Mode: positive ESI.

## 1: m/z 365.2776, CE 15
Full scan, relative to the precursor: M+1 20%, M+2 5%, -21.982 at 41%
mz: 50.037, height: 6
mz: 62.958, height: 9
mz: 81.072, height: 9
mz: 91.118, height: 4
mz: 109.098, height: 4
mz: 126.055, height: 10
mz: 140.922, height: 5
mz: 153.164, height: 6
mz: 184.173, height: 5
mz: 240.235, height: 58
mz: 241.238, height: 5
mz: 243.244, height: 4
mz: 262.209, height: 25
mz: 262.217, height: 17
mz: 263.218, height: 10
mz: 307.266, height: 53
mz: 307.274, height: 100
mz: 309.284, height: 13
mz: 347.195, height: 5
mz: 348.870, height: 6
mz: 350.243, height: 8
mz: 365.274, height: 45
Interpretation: Lauramidopropyl betaine, CCCCCCCCCCCC(=O)NCCC[N+](C)(C)CC(=O)[O-] or a close isomer (C19H38N2O3, [M+Na]+). A better scan would help confirm this. RT 10.0 min.
Possible structures for C19H38N2O3 [M+Na]+ (probability): Lauramidopropyl betaine, CCCCCCCCCCCC(=O)NCCC[N+](C)(C)CC(=O)[O-] 0.93; none of these 0.07
Fragment ions: 365.274: precursor; 309.284: C17H38N2NaO+; 262.217: C17H28NO+; 153.164: C11H21+; 126.055: C6H8NO2+

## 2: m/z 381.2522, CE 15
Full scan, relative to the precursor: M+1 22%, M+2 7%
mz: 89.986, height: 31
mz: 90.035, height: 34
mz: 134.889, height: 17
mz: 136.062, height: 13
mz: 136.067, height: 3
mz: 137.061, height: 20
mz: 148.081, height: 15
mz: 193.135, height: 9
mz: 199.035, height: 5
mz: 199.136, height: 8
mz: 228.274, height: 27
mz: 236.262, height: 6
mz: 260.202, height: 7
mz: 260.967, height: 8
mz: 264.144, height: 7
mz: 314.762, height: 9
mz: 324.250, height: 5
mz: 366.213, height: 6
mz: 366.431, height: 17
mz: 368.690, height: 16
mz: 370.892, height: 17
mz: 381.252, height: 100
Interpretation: Ion formula probably C19H38KN2O3+. This ion alone may not settle the call. RT 10.0 min.

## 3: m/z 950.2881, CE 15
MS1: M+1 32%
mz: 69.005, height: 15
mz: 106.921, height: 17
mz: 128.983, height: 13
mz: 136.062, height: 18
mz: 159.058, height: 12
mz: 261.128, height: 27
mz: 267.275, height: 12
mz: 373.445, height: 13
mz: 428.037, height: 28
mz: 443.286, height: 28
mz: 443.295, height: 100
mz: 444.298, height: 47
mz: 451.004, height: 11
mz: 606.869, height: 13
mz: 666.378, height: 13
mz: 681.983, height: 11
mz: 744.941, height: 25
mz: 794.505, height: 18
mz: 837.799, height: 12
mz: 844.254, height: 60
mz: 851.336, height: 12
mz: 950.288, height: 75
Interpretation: Ion formula probably C33H59N7O17P3S+. RT 10.1 min.
Possible structures for C33H58N7O17P3S [M+H]+ (probability): dodecanoyl-CoA, CCCCCCCCCCCC(=O)SCCNC(=O)CCNC(=O)C(O)C(C)(C)COP(=O)(O)OP(=O)(O)OCC1OC(n2cnc3c(N)ncnc32)C(O)C1OP(=O)(O)O 0.38; 3-methylundecanoyl-CoA, CCCCCCCCC(C)CC(=O)SCCNC(=O)CCNC(=O)C(O)C(C)(C)COP(=O)(O)OP(=O)(O)OCC1OC(n2cnc3c(N)ncnc32)C(O)C1OP(=O)(O)O 0.12; none of these 0.50

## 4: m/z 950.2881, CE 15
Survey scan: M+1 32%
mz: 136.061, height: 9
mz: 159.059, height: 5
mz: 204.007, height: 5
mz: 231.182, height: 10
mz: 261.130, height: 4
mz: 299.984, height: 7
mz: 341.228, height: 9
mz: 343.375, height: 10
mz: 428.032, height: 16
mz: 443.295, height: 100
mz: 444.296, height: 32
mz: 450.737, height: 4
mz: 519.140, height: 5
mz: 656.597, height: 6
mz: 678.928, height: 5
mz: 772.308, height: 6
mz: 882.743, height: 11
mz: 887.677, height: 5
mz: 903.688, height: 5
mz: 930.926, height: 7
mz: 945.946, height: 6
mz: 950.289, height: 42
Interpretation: Ion C33H59N7O17P3S+, likely [M+H]+ of C33H58N7O17P3S; structure open. RT 10.1 min.
Possible structures for C33H58N7O17P3S [M+H]+ (probability): dodecanoyl-CoA, CCCCCCCCCCCC(=O)SCCNC(=O)CCNC(=O)C(O)C(C)(C)COP(=O)(O)OP(=O)(O)OCC1OC(n2cnc3c(N)ncnc32)C(O)C1OP(=O)(O)O 0.29; 3-methylundecanoyl-CoA, CCCCCCCCC(C)CC(=O)SCCNC(=O)CCNC(=O)C(O)C(C)(C)COP(=O)(O)OP(=O)(O)OCC1OC(n2cnc3c(N)ncnc32)C(O)C1OP(=O)(O)O 0.13; CC(C)CCCCCCCCC(=O)SCCNC(=O)CCNC(=O)C(O)C(C)(C)COP(=O)(O)OP(=O)(O)OCC1OC(n2cnc3c(N)ncnc32)C(O)C1OP(=O)(O)O 0.09; CCC(C)CCCCCCCC(=O)SCCNC(=O)CCNC(=O)C(O)C(C)(C)COP(=O)(O)OP(=O)(O)OCC1OC(n2cnc3c(N)ncnc32)C(O)C1OP(=O)(O)O 0.06; none of these 0.43
Fragment ions: 950.289: precursor; 343.375: C20H47N4+; 159.059: C6H11N2OS+

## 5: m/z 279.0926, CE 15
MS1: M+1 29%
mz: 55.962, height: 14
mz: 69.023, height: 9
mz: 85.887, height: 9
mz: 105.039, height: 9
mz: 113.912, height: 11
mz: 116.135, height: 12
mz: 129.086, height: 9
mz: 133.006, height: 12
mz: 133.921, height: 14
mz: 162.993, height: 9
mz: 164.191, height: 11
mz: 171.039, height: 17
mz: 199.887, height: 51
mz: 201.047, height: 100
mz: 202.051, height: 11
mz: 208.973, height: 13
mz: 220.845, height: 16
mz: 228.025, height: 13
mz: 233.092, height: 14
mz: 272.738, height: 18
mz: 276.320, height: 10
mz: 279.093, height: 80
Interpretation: [M+H]+ of C18H15OP; best candidate, uncertain: Triphenylphosphine oxide, O=P(c1ccccc1)(c1ccccc1)c1ccccc1. Some main peaks are unassigned, so the spectrum may be mixed. RT 10.1 min.

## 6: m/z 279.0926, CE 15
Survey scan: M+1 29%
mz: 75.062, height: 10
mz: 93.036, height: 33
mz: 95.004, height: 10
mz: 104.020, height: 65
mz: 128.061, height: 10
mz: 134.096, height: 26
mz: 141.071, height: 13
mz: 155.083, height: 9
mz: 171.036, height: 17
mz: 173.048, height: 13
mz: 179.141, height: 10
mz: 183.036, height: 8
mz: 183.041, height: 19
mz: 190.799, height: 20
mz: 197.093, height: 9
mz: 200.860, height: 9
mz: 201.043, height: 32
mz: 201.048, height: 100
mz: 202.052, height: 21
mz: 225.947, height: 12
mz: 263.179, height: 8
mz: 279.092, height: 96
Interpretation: Composition C18H16OP+; not identified further. A better scan would help confirm this. RT 10.1 min.

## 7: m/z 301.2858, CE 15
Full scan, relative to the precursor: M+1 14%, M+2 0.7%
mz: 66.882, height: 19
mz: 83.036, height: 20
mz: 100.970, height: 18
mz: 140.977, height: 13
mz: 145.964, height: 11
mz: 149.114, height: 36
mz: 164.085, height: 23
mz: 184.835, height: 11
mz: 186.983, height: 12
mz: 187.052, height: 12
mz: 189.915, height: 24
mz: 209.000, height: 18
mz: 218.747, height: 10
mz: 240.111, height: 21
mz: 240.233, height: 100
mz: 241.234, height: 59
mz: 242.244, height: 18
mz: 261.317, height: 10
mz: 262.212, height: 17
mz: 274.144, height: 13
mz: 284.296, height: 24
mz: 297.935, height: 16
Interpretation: Composition C17H37N2O2+; not identified further. A better scan would help confirm this. Some main peaks are unassigned, so the spectrum may be mixed. RT 10.1 min.

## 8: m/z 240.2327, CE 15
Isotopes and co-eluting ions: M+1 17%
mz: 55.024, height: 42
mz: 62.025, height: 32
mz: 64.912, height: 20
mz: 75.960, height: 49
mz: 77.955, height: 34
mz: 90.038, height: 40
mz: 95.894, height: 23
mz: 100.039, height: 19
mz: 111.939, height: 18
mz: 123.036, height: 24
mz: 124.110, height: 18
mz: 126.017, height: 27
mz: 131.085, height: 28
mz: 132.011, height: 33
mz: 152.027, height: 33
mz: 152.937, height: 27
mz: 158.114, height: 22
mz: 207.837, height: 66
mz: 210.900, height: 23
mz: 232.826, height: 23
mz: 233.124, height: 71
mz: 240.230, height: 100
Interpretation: Composition C15H30NO+; not identified further. A better scan would help confirm this. Some main peaks are unassigned, so the spectrum may be mixed. RT 10.1 min.

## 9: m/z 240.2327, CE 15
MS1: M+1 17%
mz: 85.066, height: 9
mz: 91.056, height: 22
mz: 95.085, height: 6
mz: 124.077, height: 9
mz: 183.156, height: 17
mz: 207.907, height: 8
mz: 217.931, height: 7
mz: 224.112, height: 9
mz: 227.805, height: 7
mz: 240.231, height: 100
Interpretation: Composition C15H30NO+; not identified further. A better scan would help confirm this. RT 10.1 min.

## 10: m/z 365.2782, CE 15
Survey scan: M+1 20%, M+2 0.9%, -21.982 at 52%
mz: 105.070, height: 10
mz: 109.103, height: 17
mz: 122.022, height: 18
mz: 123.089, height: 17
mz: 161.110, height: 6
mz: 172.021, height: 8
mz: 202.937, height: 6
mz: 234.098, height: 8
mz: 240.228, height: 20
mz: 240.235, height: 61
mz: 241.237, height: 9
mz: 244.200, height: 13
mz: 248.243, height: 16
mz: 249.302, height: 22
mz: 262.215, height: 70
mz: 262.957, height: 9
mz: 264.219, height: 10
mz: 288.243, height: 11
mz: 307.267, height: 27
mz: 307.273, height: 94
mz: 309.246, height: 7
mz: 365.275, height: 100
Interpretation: Tentatively Lauramidopropyl betaine, CCCCCCCCCCCC(=O)NCCC[N+](C)(C)CC(=O)[O-] or a related isomer (C19H38N2O3, [M+Na]+). A better scan would help confirm this. RT 10.1 min.
Possible structures for C19H38N2O3 [M+Na]+ (probability): Lauramidopropyl betaine, CCCCCCCCCCCC(=O)NCCC[N+](C)(C)CC(=O)[O-] 0.53; none of these 0.47
Fragment ions: 365.275: precursor; 244.200: C15H27NNa+; 123.089: C5H12N2Na+; 105.070: C8H9+

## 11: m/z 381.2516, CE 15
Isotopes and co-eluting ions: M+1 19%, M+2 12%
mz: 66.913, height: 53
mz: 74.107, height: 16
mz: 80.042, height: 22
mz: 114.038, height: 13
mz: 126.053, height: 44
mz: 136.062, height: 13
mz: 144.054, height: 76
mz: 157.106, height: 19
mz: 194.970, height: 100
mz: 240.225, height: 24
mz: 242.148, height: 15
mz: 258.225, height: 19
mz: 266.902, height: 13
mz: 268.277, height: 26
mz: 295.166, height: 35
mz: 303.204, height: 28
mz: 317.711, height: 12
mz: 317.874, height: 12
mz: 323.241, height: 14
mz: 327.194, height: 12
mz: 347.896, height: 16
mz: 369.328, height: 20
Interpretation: Composition C19H38KN2O3+; not identified further. This ion alone may not settle the call. RT 10.2 min.

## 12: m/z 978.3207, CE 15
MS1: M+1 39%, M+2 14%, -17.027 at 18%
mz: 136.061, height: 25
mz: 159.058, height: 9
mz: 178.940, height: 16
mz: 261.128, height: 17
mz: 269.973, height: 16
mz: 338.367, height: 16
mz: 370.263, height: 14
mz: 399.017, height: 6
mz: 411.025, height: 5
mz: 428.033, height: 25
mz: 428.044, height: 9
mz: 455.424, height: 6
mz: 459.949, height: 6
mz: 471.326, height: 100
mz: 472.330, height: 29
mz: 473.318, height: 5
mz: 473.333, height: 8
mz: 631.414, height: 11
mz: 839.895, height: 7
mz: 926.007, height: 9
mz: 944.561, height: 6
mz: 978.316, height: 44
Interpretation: Ion C35H63N7O17P3S+, likely [M+H]+ of C35H62N7O17P3S; structure open. RT 10.3 min.
Possible structures for C35H62N7O17P3S [M+H]+ (probability): myristoylCoA, CCCCCCCCCCCCCC(=O)SCCNC(=O)CCNC(=O)C(O)C(C)(C)COP(=O)(O)OP(=O)(O)OCC1OC(n2cnc3c(N)ncnc32)C(O)C1OP(=O)(O)O 0.15; CCCCCCCCCC(C)CCC(=O)SCCNC(=O)CCNC(=O)C(O)C(C)(C)COP(=O)(O)OP(=O)(O)OCC1OC(n2cnc3c(N)ncnc32)C(O)C1OP(=O)(O)O 0.05; CCCC(C)CCCCCCCCC(=O)SCCNC(=O)CCNC(=O)C(O)C(C)(C)COP(=O)(O)OP(=O)(O)OCC1OC(n2cnc3c(N)ncnc32)C(O)C1OP(=O)(O)O 0.04; CCCCCCCC(C)CCCCC(=O)SCCNC(=O)CCNC(=O)C(O)C(C)(C)COP(=O)(O)OP(=O)(O)OCC1OC(n2cnc3c(N)ncnc32)C(O)C1OP(=O)(O)O 0.04; CCCCCCCCCCC(C)CC(=O)SCCNC(=O)CCNC(=O)C(O)C(C)(C)COP(=O)(O)OP(=O)(O)OCC1OC(n2cnc3c(N)ncnc32)C(O)C1OP(=O)(O)O 0.04; none of these 0.68

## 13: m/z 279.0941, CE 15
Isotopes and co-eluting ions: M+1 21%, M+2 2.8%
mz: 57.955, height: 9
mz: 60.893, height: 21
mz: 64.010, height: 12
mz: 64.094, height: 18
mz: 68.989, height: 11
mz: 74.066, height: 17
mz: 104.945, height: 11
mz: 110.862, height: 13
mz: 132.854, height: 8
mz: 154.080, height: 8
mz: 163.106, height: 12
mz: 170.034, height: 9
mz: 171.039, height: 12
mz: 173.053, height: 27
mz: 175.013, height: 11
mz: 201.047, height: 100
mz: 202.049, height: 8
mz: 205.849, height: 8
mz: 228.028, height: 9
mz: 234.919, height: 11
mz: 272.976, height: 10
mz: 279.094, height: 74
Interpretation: [M+H]+ of C18H15OP; best candidate, uncertain: Triphenylphosphine oxide, O=P(c1ccccc1)(c1ccccc1)c1ccccc1. RT 10.3 min.

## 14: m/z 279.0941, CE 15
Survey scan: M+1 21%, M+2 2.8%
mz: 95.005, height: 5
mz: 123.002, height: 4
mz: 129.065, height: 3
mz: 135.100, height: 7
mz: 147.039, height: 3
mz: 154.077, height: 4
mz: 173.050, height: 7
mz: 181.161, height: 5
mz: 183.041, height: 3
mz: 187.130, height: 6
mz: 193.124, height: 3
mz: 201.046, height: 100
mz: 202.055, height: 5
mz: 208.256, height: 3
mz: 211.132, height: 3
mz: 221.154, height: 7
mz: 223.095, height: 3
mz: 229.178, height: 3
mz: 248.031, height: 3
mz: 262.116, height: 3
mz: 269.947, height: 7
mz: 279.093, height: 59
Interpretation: [M+H]+ of C18H15OP; best candidate, uncertain: Triphenylphosphine oxide, O=P(c1ccccc1)(c1ccccc1)c1ccccc1. RT 10.3 min.
Possible structures for C18H15OP [M+H]+ (probability): Triphenylphosphine oxide, O=P(c1ccccc1)(c1ccccc1)c1ccccc1 0.62; none of these 0.38
Fragment ions: 279.093: precursor; 201.046: C12H10OP+

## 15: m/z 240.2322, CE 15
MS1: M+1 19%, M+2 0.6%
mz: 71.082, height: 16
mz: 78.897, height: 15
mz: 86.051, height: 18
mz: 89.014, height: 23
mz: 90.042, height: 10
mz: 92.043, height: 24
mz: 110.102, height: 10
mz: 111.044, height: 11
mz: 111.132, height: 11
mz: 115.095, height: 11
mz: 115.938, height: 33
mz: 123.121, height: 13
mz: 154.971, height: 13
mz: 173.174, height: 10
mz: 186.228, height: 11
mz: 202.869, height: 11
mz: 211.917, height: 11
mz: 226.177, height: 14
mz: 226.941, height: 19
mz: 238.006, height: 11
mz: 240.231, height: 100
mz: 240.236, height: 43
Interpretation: Ion formula probably C15H30NO+. A better scan would help confirm this. Some main peaks are unassigned, so the spectrum may be mixed. RT 10.3 min.

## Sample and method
Acquired on: Waters SYNAPT G2-S
